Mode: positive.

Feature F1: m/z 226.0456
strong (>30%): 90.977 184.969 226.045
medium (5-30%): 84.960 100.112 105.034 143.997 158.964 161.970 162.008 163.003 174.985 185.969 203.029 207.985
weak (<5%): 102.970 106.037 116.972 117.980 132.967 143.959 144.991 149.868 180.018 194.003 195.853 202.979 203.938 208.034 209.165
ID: Likely inorganic or metal-containing ion. Estimated probability 0.80. Observed at 316 s.

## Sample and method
Acquired on: Q Exactive
Run type: blank
Method: positive mode
Project: Marine DOM Hawaii K-Bay Survey
Keywords: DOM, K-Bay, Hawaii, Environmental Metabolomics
